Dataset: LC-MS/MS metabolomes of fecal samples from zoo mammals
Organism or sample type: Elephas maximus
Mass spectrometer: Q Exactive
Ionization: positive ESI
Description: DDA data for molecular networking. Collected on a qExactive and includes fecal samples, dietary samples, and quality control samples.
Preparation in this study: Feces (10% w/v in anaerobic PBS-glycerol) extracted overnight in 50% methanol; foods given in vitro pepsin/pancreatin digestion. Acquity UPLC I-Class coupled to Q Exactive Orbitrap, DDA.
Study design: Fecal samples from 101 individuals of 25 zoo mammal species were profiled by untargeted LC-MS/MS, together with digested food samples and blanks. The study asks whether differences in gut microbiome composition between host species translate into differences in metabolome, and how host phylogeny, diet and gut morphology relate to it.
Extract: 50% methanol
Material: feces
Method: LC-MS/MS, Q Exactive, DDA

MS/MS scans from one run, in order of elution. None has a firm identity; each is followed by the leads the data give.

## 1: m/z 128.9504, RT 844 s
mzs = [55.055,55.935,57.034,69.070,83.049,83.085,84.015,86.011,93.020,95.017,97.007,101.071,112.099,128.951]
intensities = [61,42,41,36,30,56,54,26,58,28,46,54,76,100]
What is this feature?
Probably not a sample metabolite as such: iron adduct ion, FeC2H3NO2+. This scan alone may not settle the call.

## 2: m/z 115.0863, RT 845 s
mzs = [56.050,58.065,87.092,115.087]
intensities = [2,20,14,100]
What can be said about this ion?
[M+H]+ of C5H10N2O; best candidate, uncertain: 1,3-Dimethyl-2-imidazolidinone, CN1CCN(C)C1=O.
Structure candidates for C5H10N2O [M+H]+, most likely first: 1,3-Dimethyl-2-imidazolidinone, CN1CCN(C)C1=O 68%; 1-methylpiperazin-2-one, CN1CCNCC1=O 7%; other 25%
Peak assignments: 56.050 = C3H6N+ (C2H5NO lost); 58.065 = C3H8N+ (C2H3NO lost); 87.092 = C4H11N2+ (CO lost); 115.087 = precursor

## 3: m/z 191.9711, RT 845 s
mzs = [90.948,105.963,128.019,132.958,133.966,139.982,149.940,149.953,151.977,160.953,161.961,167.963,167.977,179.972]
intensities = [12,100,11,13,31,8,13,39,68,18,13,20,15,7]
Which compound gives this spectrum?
Reads as inorganic or metal-containing ion.
